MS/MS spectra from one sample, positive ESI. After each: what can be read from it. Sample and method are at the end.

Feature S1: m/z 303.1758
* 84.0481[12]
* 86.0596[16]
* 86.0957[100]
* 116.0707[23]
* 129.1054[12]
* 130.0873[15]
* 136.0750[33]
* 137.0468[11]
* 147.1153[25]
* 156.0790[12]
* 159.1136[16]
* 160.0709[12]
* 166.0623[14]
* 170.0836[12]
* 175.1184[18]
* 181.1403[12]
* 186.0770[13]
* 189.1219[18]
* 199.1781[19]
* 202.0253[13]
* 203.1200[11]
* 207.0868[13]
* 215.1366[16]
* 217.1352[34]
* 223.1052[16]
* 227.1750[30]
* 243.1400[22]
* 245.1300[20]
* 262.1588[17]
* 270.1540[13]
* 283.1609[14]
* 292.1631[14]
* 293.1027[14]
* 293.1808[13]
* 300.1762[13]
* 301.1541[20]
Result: Small ions: 86.0957 C5H12N+, 86.0596 C4H8NO+. Possible markers: 86.0957 (leucine or isoleucine immonium). Formula: undetermined. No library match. Retention 1.9 min.

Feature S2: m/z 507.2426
* 98.0618[3]
* 110.0710[19] (C5H8N3+)
* 112.0903[4]
* 120.0747[3]
* 136.0517[3] (C8H8O2+•)
* 141.0688[3] (C11H9+)
* 159.0771[3] (C9H12NaO+)
* 164.1191[5] (C11H16O+•)
* 178.0986[3] (C11H14O2+•)
* 178.1379[4]
* 190.0023[3]
* 190.0999[3]
* 209.1397[13] (C10H17N4O+)
* 213.1248[3] (C13H18NaO+)
* 215.0563[3] (C10H7N4O2+)
* 229.1511[3] (C9H22N2NaO3+)
* 237.1310[4] (C9H18N4NaO2+)
* 245.0797[3]
* 271.1229[3]
* 272.1249[4] (C14H19NNaO3+)
* 307.0894[3] (C12H16N2NaO6+)
* 334.1530[6]
* 357.1255[3] (C13H22N2NaO8+)
* 377.1263[3]
* 395.2249[3] (C17H32N4NaO5+)
* 415.1176[3]
* 436.2544[3]
* 451.1838[3]
* 460.2242[3]
* 488.2076[3]
* 491.2099[4] (C21H32N4NaO8+ (loss of CH4))
* 492.0417[3]
* 504.2847[5]
* 505.2784[8]
* 505.5529[4]
* 507.2422[100] (precursor)
Result: Best ion formula, uncertain: C22H36N4NaO8+. This ion alone may not settle the call. Estimated probability 0.72. Retention 2.0 min.

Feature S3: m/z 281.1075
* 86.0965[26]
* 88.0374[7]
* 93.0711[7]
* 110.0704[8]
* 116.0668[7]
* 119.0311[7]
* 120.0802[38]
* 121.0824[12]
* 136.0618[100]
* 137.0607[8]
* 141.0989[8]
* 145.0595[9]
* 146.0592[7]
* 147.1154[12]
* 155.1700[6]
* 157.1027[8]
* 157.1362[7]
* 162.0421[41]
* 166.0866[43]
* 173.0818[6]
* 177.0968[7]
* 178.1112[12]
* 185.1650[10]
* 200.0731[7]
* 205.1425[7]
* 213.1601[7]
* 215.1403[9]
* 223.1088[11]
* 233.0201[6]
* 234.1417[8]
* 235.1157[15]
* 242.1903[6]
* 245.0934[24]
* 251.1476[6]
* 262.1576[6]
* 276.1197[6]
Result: Small ions: 166.0866 C9H12NO2+, 120.0802 C8H10N+, 110.0704 C5H8N3+, 86.0965 C5H12N+. Possible markers: 120.0802 (phenylalanine immonium), 86.0965 (leucine or isoleucine immonium). Formula: undetermined. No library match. Retention 1.8 min.

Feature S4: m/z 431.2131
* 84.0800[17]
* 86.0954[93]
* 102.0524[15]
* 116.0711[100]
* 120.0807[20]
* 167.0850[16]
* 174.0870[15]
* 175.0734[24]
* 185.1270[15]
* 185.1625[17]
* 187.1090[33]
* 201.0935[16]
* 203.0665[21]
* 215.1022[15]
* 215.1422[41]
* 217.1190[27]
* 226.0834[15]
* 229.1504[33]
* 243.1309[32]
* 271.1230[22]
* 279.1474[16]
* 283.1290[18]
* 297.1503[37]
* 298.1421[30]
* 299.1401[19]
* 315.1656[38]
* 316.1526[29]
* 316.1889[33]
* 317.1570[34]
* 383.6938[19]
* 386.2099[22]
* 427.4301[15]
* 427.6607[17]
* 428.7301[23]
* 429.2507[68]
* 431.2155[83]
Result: Small ions: 120.0807 C8H10N+, 84.0800 C5H10N+. Possible markers: 120.0807 (phenylalanine immonium), 84.0800 (lysine or pipecolate immonium). Formula: undetermined. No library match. Retention 2.1 min.

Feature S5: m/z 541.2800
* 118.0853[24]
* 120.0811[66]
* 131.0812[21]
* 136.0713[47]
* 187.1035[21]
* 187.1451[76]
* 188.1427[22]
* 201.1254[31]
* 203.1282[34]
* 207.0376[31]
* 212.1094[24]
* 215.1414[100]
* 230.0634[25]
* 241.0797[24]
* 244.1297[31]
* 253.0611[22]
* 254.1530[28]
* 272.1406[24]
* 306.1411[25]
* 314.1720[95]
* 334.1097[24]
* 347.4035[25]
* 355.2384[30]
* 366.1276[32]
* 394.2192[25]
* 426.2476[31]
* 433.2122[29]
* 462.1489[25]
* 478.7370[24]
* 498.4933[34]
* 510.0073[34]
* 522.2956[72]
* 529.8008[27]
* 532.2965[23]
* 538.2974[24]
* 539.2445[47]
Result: Small ions: 131.0812 C5H11N2O2+, 120.0811 C8H10N+, 118.0853 C5H12NO2+. Possible markers: 120.0811 (phenylalanine immonium). Formula: undetermined. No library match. Retention 2.2 min.

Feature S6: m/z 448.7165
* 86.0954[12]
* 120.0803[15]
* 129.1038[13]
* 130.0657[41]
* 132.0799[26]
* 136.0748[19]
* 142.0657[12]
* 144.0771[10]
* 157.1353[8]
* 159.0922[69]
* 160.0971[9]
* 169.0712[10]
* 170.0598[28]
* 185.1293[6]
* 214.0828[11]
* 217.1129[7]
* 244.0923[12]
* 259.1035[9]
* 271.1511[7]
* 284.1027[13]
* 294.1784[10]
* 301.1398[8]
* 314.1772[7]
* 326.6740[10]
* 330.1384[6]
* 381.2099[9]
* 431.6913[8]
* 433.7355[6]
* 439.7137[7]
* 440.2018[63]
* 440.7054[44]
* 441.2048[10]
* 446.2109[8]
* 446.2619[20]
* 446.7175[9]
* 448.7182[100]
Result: Small ions: 132.0799 C9H10N+, 120.0803 C8H10N+. Possible markers: 120.0803 (phenylalanine immonium). Formula: undetermined. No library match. Retention 2.2 min.

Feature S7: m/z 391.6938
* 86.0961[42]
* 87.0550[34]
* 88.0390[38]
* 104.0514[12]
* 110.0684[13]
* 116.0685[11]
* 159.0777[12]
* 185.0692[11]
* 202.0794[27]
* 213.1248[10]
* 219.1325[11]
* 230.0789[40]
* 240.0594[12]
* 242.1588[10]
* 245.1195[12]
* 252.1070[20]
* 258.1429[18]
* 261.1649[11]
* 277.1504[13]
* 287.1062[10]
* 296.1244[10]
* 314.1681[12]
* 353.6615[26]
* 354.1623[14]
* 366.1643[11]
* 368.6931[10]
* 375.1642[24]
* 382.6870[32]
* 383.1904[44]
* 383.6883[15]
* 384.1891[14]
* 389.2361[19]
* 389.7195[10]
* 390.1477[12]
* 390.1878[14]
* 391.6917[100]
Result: Small ions: 88.0390 C3H6NO2+, 87.0550 C3H7N2O+, 86.0961 C5H12N+. Possible markers: 86.0961 (leucine or isoleucine immonium). Formula: undetermined. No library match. Retention 2.2 min.

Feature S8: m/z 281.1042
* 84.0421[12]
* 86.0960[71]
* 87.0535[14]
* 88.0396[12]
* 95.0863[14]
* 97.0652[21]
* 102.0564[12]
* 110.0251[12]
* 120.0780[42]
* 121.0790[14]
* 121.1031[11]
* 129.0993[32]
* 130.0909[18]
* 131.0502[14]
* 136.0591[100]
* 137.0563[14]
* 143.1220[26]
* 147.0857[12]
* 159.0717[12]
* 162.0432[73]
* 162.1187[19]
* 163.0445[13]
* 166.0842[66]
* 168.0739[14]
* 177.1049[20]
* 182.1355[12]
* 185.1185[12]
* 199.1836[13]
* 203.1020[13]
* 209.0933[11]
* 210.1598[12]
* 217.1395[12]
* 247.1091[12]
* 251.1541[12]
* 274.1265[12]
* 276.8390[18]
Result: Small ions: 97.0652 C6H9O+, 88.0396 C3H6NO2+, 86.0960 C5H12N+. Possible markers: 86.0960 (leucine or isoleucine immonium). Formula: undetermined. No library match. Retention 1.8 min.

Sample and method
Organism or sample type: Mus musculus
Acquired on: maXis
Study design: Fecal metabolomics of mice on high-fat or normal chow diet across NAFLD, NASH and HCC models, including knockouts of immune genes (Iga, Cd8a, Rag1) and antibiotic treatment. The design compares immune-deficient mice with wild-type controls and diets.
Sample metadata: antibiotics: none; strain: C57Bl/6; method: reverse phase C18, ESI positive, maXis Impact HD; health: HCC; time: 11 months; extract: ethanol-water (9:1); material: feces; treatment: high-fat diet
Study: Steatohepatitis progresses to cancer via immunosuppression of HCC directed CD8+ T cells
